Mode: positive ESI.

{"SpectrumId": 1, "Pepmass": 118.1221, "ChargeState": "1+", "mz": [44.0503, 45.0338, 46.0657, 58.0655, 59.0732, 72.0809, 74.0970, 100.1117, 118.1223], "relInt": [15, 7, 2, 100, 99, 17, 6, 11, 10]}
Likely N,N-Diethylethanolamine, CCN(CC)CCO (C6H15NO, [M+H]+). Class: Organonitrogen compounds.
Peak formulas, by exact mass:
- 44.0503 = C2H6N+ (C4H10O lost)
- 45.0338 = C2H5O+ (C4H11N lost)
- 58.0655 = C3H8N+ (C3H8O lost)
- 72.0809 = C4H10N+ (C2H6O lost)
- 74.0970 = C4H12N+ (C2H4O lost)
- 100.1117 = C6H14N+ (H2O lost)
- 118.1223 = C6H16NO+ (precursor)
Ranked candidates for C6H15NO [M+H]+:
- N,N-Diethylethanolamine, CCN(CC)CCO (80%)
- other (20%)

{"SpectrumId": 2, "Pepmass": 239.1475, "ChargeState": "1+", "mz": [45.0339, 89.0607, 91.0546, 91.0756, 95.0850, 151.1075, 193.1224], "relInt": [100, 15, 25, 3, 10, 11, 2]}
Likely pentaethylene glycol, OCCOCCOCCOCCOCCO (C10H22O6, [M+H]+). Class: Organooxygen compounds.
Peak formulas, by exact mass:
- 45.0339 = C2H5O+
- 89.0607 = C4H9O2+
- 91.0546 = C7H7+
- 95.0850 = C7H11+
Ranked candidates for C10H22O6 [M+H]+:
- pentaethylene glycol, OCCOCCOCCOCCOCCO (74%)
- other (26%)

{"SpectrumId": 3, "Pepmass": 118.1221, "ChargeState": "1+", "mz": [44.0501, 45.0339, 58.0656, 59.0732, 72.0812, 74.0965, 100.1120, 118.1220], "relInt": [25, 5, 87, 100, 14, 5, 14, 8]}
Likely N,N-Diethylethanolamine, CCN(CC)CCO (C6H15NO, [M+H]+). Class: Organonitrogen compounds.
Peak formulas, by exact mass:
- 44.0501 = C2H6N+ (C4H10O lost)
- 45.0339 = C2H5O+ (C4H11N lost)
- 58.0656 = C3H8N+ (C3H8O lost)
- 72.0812 = C4H10N+ (C2H6O lost)
- 74.0965 = C4H12N+ (C2H4O lost)
- 100.1120 = C6H14N+ (H2O lost)
- 118.1220 = C6H16NO+ (precursor)
Ranked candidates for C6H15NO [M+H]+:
- N,N-Diethylethanolamine, CCN(CC)CCO (80%)
- other (20%)

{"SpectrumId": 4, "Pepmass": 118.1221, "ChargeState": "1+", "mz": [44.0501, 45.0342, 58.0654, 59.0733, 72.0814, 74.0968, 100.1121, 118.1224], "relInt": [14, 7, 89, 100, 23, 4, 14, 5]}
Likely N,N-Diethylethanolamine, CCN(CC)CCO (C6H15NO, [M+H]+). Class: Organonitrogen compounds.
Peak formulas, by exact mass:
- 44.0501 = C2H6N+ (C4H10O lost)
- 45.0342 = C2H5O+ (C4H11N lost)
- 58.0654 = C3H8N+ (C3H8O lost)
- 72.0814 = C4H10N+ (C2H6O lost)
- 74.0968 = C4H12N+ (C2H4O lost)
- 100.1121 = C6H14N+ (H2O lost)
- 118.1224 = C6H16NO+ (precursor)
Ranked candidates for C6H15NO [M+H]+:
- N,N-Diethylethanolamine, CCN(CC)CCO (85%)
- other (15%)

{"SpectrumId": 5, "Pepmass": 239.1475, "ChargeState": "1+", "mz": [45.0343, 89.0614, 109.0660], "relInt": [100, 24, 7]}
[M+H]+ of C10H22O6; best candidate, uncertain: pentaethylene glycol, OCCOCCOCCOCCOCCO.
Peak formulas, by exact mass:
- 45.0343 = C2H5O+
- 109.0660 = C7H9O+

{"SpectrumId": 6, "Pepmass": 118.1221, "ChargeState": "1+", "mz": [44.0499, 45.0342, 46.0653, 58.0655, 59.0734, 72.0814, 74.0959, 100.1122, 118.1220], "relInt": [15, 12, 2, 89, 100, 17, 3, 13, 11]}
Likely N,N-Diethylethanolamine, CCN(CC)CCO (C6H15NO, [M+H]+). Class: Organonitrogen compounds.
Peak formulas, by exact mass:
- 44.0499 = C2H6N+ (C4H10O lost)
- 45.0342 = C2H5O+ (C4H11N lost)
- 58.0655 = C3H8N+ (C3H8O lost)
- 72.0814 = C4H10N+ (C2H6O lost)
- 100.1122 = C6H14N+ (H2O lost)
- 118.1220 = C6H16NO+ (precursor)
Ranked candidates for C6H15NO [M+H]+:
- N,N-Diethylethanolamine, CCN(CC)CCO (80%)
- other (20%)

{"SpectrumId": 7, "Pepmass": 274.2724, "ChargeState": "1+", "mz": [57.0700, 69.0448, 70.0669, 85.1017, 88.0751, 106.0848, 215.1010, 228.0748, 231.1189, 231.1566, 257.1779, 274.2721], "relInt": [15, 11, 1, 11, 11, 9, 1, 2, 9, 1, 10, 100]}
[M+H]+ of C16H35NO2; a weak lead is Lauryldiethanolamine, CCCCCCCCCCCCN(CCO)CCO or something close to it.
Peak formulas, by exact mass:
- 57.0700 = C4H9+
- 85.1017 = C6H13+
- 88.0751 = C4H10NO+
- 106.0848 = C4H12NO2+
- 274.2721 = C16H36NO2+ (precursor)
Ranked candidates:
- Lauryldiethanolamine, CCCCCCCCCCCCN(CCO)CCO as [M+H]+ (53%)
- Palmitic acid, CCCCCCCCCCCCCCCC(=O)O as [M+NH4]+ (5%)
- Methyl pentadecanoate, CCCCCCCCCCCCCCC(=O)OC as [M+NH4]+ (3%)
- other (39%)

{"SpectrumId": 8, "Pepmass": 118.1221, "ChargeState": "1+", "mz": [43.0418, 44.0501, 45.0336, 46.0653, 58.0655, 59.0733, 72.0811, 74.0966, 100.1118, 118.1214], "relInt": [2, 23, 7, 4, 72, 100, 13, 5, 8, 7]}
Likely N,N-Diethylethanolamine, CCN(CC)CCO (C6H15NO, [M+H]+). Class: Organonitrogen compounds.
Peak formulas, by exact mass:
- 44.0501 = C2H6N+ (C4H10O lost)
- 45.0336 = C2H5O+ (C4H11N lost)
- 46.0653 = C2H8N+ (C4H8O lost)
- 58.0655 = C3H8N+ (C3H8O lost)
- 72.0811 = C4H10N+ (C2H6O lost)
- 74.0966 = C4H12N+ (C2H4O lost)
- 100.1118 = C6H14N+ (H2O lost)
- 118.1214 = C6H16NO+ (precursor)
Ranked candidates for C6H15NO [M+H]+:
- N,N-Diethylethanolamine, CCN(CC)CCO (80%)
- other (20%)

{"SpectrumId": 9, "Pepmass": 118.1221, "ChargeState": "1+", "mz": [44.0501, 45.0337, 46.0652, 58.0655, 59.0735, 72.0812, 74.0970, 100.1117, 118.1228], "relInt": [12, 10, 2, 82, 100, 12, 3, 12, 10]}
Likely N,N-Diethylethanolamine, CCN(CC)CCO (C6H15NO, [M+H]+). Class: Organonitrogen compounds.
Peak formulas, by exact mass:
- 44.0501 = C2H6N+ (C4H10O lost)
- 45.0337 = C2H5O+ (C4H11N lost)
- 58.0655 = C3H8N+ (C3H8O lost)
- 72.0812 = C4H10N+ (C2H6O lost)
- 100.1117 = C6H14N+ (H2O lost)
- 118.1228 = C6H16NO+ (precursor)
Ranked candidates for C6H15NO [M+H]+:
- N,N-Diethylethanolamine, CCN(CC)CCO (80%)
- other (20%)

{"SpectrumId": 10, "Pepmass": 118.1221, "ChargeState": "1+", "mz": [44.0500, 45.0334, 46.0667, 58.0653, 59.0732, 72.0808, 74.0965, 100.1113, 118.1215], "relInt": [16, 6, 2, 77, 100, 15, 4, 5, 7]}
Likely N,N-Diethylethanolamine, CCN(CC)CCO (C6H15NO, [M+H]+). Class: Organonitrogen compounds.
Peak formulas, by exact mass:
- 44.0500 = C2H6N+ (C4H10O lost)
- 45.0334 = C2H5O+ (C4H11N lost)
- 58.0653 = C3H8N+ (C3H8O lost)
- 72.0808 = C4H10N+ (C2H6O lost)
- 100.1113 = C6H14N+ (H2O lost)
- 118.1215 = C6H16NO+ (precursor)
Ranked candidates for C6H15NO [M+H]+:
- N,N-Diethylethanolamine, CCN(CC)CCO (80%)
- other (20%)

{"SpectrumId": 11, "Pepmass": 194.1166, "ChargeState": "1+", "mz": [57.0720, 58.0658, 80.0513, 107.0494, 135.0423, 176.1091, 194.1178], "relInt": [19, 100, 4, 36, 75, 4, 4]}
[M]+ of C11H16NO2; best candidate, uncertain: (4-carboxyphenyl)methyl-trimethylazanium, C[N+](C)(C)Cc1ccc(C(=O)O)cc1.
Peak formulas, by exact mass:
- 58.0658 = C3H8N+
- 107.0494 = C7H7O+ (C4H9NO lost)
- 135.0423 = C8H7O2+ (C3H9N lost)
- 194.1178 = C11H16NO2+ (precursor)
Ranked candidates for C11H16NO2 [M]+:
- (4-carboxyphenyl)methyl-trimethylazanium, C[N+](C)(C)Cc1ccc(C(=O)O)cc1 (56%)
- (3-carboxyphenyl)methyl-trimethylazanium, C[N+](C)(C)Cc1cccc(C(=O)O)c1 (6%)
- other (38%)

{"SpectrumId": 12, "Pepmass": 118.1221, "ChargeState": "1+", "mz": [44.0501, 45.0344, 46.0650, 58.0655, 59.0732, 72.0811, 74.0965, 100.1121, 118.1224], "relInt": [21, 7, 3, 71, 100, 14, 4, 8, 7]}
Likely N,N-Diethylethanolamine, CCN(CC)CCO (C6H15NO, [M+H]+). Class: Organonitrogen compounds.
Peak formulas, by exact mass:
- 44.0501 = C2H6N+ (C4H10O lost)
- 45.0344 = C2H5O+ (C4H11N lost)
- 58.0655 = C3H8N+ (C3H8O lost)
- 72.0811 = C4H10N+ (C2H6O lost)
- 100.1121 = C6H14N+ (H2O lost)
- 118.1224 = C6H16NO+ (precursor)
Ranked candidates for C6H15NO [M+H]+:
- N,N-Diethylethanolamine, CCN(CC)CCO (80%)
- other (20%)

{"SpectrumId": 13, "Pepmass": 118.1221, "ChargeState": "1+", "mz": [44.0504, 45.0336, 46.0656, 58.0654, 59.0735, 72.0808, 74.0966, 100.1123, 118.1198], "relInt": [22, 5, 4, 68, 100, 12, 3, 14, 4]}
Likely N,N-Diethylethanolamine, CCN(CC)CCO (C6H15NO, [M+H]+).
Peak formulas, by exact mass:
- 44.0504 = C2H6N+ (C4H10O lost)
- 45.0336 = C2H5O+ (C4H11N lost)
- 58.0654 = C3H8N+ (C3H8O lost)
- 72.0808 = C4H10N+ (C2H6O lost)
- 100.1123 = C6H14N+ (H2O lost)
Ranked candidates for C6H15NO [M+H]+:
- N,N-Diethylethanolamine, CCN(CC)CCO (80%)
- other (20%)

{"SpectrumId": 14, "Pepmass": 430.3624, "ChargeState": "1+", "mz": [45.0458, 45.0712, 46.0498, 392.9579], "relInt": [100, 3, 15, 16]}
Formula candidates: C23H48N3O4+, score 0.25.

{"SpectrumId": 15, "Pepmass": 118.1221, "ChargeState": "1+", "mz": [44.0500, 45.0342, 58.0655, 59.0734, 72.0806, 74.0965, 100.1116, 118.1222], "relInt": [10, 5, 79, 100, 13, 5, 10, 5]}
Likely N,N-Diethylethanolamine, CCN(CC)CCO (C6H15NO, [M+H]+). Class: Organonitrogen compounds.
Peak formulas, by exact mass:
- 44.0500 = C2H6N+ (C4H10O lost)
- 45.0342 = C2H5O+ (C4H11N lost)
- 58.0655 = C3H8N+ (C3H8O lost)
- 72.0806 = C4H10N+ (C2H6O lost)
- 74.0965 = C4H12N+ (C2H4O lost)
- 100.1116 = C6H14N+ (H2O lost)
- 118.1222 = C6H16NO+ (precursor)
Ranked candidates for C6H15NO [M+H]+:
- N,N-Diethylethanolamine, CCN(CC)CCO (85%)
- other (15%)

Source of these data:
Organism: Homo sapiens
Instrument: 6545 Q-TOF LC/MS
Data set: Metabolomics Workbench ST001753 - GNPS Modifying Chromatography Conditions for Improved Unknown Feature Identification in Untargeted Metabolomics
